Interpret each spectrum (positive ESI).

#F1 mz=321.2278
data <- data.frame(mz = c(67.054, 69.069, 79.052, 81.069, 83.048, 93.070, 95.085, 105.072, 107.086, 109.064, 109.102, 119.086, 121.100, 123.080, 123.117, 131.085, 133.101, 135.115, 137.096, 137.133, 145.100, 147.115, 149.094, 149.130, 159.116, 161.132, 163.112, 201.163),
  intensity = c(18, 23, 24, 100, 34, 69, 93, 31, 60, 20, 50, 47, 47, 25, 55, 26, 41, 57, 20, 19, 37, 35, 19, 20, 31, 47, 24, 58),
  assignment = c("C5H7+", "C5H9+", "C6H7+", "C6H9+", "C5H7O+", "C7H9+", "C7H11+", NA, "C8H11+", "C7H9O+", "C8H13+", "C9H11+", NA, "C8H11O+", "C9H15+", "C10H11+", "C10H13+", "C10H15+", "C9H13O+", "C10H17+", "C11H13+", "C11H15+", "C10H13O+", NA, "C12H15+", "C12H17+", "C11H15O+", "C15H21+"))
Annotation: Ion C16H33O6+, likely [M+H]+ of C16H32O6; structure open. A better scan would help confirm this. Observed at 16.7 min.

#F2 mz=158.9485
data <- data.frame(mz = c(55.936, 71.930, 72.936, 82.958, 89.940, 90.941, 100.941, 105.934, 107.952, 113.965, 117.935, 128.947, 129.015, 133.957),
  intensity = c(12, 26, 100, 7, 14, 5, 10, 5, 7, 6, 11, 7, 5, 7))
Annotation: Likely inorganic or metal-containing ion. Observed at 27.7 min.

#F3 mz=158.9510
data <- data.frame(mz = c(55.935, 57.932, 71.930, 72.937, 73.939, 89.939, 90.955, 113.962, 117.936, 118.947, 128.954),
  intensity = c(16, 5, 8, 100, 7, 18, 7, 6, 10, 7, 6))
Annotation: Likely inorganic or metal-containing ion. Observed at 27.7 min.

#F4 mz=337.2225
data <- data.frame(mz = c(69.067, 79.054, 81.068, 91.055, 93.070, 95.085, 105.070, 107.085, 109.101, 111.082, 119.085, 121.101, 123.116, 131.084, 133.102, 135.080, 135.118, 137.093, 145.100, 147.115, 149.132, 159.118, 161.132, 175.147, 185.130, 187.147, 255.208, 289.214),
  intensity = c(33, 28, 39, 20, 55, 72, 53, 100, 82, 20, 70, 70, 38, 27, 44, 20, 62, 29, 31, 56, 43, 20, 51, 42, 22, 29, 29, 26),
  assignment = c(NA, "C6H7+", "C6H9+", "C7H7+", "C7H9+", "C7H11+", "C8H9+", "C8H11+", "C8H13+", "C7H11O+", "C9H11+", NA, "C9H15+", "C10H11+", "C10H13+", "C9H11O+", "C10H15+", "C4H13N2O3+", "C11H13+", "C11H15+", "C11H17+", "C12H15+", "C12H17+", "C13H19+", NA, "C14H19+", "C14H27N2O2+ loss of C3H2N2O", NA))
Annotation: Ion formula probably C17H29N4O3+. This spectrum alone may not be enough to confirm it. Observed at 13.8 min.

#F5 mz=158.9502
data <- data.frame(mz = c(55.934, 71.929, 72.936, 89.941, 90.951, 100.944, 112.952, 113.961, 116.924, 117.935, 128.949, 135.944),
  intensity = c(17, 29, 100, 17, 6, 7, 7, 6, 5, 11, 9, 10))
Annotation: Likely inorganic or metal-containing ion. Observed at 27.8 min.

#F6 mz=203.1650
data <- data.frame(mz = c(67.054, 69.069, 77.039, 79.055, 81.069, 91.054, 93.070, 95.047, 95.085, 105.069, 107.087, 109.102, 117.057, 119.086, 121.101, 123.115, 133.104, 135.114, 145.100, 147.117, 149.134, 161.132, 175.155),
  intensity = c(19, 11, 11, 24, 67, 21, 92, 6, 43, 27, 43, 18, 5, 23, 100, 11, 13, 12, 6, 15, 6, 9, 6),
  assignment = c("C5H7+", "C5H9+", "C6H5+", "C6H7+", "C6H9+", "C7H7+", "C7H9+", NA, "C7H11+", "C8H9+ loss of C3H14O3", "C8H11+ loss of C3H12O3", "C8H13+ loss of C3H10O3", NA, "C9H11+ loss of C2H12O3", NA, "C9H15+ loss of C2H8O3", NA, NA, NA, NA, NA, NA, NA))
Annotation: Ion formula C11H23O3+; adduct and structure open. A better scan would help confirm this. Observed at 17.0 min.

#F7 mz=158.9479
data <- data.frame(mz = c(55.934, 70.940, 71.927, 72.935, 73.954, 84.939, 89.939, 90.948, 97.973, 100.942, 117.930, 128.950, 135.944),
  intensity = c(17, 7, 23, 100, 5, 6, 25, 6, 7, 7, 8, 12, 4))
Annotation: Likely inorganic or metal-containing ion. Observed at 27.8 min.

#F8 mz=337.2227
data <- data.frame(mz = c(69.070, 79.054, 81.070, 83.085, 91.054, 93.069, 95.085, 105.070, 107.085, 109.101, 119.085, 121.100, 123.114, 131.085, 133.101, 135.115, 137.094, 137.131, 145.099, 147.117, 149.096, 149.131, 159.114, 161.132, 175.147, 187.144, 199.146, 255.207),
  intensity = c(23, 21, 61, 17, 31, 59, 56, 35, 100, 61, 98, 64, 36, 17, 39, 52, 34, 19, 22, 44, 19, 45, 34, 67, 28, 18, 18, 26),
  assignment = c("C5H9+", "C6H7+", "C6H9+", "C6H11+", "C7H7+", "C7H9+", "C7H11+", "C8H9+", "C8H11+", "C8H13+", "C9H11+", NA, NA, "C10H11+", "C10H13+", "C10H15+", NA, "C10H17+", NA, "C11H15+", "C10H13O+", "C11H17+", "C7H15N2O2+", "C12H17+", "C13H19+", "C9H19N2O2+", NA, "C14H27N2O2+ loss of C3H2N2O"))
Annotation: Ion formula probably C17H29N4O3+. This spectrum alone may not be enough to confirm it. Observed at 13.6 min.

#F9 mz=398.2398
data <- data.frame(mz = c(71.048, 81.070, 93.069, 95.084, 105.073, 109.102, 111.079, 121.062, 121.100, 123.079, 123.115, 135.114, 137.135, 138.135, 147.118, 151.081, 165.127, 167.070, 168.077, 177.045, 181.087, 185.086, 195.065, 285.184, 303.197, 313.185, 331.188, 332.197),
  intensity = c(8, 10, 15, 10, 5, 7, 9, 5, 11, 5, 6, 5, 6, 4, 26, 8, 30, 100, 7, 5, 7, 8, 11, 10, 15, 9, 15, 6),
  assignment = c("C4H7O+", "C6H9+", "C7H9+", "C7H11+", NA, "C8H13+", "C7H11O+", NA, NA, "C8H11O+", "C9H15+", NA, NA, NA, "C11H15+", NA, "C11H17O+", "C9H11O3+", NA, NA, "C10H13O3+", NA, "C10H11O4+", NA, NA, "C13H29O8+ loss of C4H7NO", NA, NA))
Annotation: Ion formula probably C17H36NO9+. This spectrum alone may not be enough to confirm it. Observed at 13.9 min.

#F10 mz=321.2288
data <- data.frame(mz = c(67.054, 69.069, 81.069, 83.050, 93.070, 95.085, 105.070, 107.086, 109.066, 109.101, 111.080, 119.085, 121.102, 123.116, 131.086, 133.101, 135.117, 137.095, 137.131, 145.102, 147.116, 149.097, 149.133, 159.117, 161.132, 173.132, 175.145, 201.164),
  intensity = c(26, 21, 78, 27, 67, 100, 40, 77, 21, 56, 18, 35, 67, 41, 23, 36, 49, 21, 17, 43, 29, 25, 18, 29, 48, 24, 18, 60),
  assignment = c("C5H7+", "C5H9+", "C6H9+", "C5H7O+", "C7H9+", "C7H11+", "C8H9+", "C8H11+", "C7H9O+", "C8H13+", "C7H11O+", "C9H11+", NA, "C9H15+", "C10H11+", "C10H13+", "C10H15+", "C9H13O+", "C10H17+", "C11H13+", "C11H15+", "C10H13O+", "C11H17+", "C12H15+", "C12H17+", "C13H17+", NA, "C15H21+"))
Annotation: Ion formula probably C16H33O6+. A better scan would help confirm this. Observed at 16.8 min.

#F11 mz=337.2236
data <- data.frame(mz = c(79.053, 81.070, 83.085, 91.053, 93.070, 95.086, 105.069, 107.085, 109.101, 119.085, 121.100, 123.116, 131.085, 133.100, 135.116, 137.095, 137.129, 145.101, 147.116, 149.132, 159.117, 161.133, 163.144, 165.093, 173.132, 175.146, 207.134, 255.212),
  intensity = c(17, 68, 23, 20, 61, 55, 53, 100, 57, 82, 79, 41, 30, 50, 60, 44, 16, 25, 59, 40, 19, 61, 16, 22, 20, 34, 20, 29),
  assignment = c("C6H7+", "C6H9+", "C6H11+", "C7H7+", "C7H9+", "C7H11+", "C8H9+", "C8H11+", "C8H13+", "C9H11+", NA, "C9H15+", "C10H11+", "C10H13+", "C10H15+", "C9H13O+", NA, "C11H13+", "C11H15+", "C11H17+", "C12H15+", "C12H17+", "C7H19N2O2+", NA, "C13H17+", "C13H19+", NA, NA))
Annotation: Ion formula probably C17H29N4O3+. This spectrum alone may not be enough to confirm it. Observed at 13.6 min.

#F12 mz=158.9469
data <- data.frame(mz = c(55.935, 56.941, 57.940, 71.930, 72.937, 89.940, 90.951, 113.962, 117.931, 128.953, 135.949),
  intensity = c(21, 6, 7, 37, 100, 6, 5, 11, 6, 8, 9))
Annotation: Likely inorganic or metal-containing ion. Observed at 27.7 min.

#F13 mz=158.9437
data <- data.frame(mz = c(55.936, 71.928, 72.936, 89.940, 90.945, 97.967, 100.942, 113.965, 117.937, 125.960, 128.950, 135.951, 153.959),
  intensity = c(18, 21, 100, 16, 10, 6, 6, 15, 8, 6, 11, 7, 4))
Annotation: Likely inorganic or metal-containing ion. Observed at 27.8 min.

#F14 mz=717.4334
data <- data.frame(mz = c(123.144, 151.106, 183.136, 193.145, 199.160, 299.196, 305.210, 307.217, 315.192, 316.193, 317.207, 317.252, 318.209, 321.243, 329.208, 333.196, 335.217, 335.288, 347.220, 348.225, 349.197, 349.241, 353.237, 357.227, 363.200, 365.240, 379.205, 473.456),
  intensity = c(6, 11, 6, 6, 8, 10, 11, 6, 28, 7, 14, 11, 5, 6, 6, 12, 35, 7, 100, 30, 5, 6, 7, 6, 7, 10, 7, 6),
  assignment = c(NA, NA, "C11H19O2+", "C9H21O4+", NA, "C13H32O5P+", "C19H29O3+", NA, NA, NA, "C20H29O3+", NA, NA, "C20H33O3+", NA, NA, "C20H31O4+", NA, "C21H31O4+", NA, NA, NA, NA, "C19H33O6+", "C17H31O8+", NA, NA, "C29H61O4+"))
Annotation: Ion formula probably C37H66O11P+. Observed at 17.6 min.
Possible structures for C37H65O11P [M+H]+ (probability): CCCCCCC=CCCCCCCCC(=O)OCC(COP(=O)(O)O)OC(=O)CC=CCC1C(O)CC(O)C1C=CC(O)CCCCC, p=0.08; CCCCCCC=CCCCCCCCC(=O)OC(COC(=O)CC=CCC1C(O)CC(O)C1C=CC(O)CCCCC)COP(=O)(O)O, p=0.06; something else, p=0.86

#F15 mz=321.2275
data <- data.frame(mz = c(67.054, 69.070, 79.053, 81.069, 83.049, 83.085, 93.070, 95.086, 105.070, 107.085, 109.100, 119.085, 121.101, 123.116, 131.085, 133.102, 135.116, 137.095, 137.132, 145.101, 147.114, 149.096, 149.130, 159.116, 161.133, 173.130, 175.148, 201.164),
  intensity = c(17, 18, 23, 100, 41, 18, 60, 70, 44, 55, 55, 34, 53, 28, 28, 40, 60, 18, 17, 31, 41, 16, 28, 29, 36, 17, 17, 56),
  assignment = c("C5H7+", "C5H9+", "C6H7+", "C6H9+", "C5H7O+", "C6H11+", "C7H9+", "C7H11+", "C8H9+", "C8H11+", "C8H13+", "C9H11+", NA, "C9H15+", "C10H11+", "C10H13+", "C10H15+", "C9H13O+", "C10H17+", "C11H13+", NA, "C10H13O+", NA, "C12H15+", "C12H17+", NA, "C13H19+", "C15H21+"))
Annotation: Ion C16H33O6+, likely [M+H]+ of C16H32O6; structure open. A better scan would help confirm this. Observed at 16.8 min.

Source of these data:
Organism or sample type: Eremophila grandiflora
Instrument: micrOTOF-Q II
This injection: setting: eremean; phylogenetic clade: h11; material: leaf extract
Title: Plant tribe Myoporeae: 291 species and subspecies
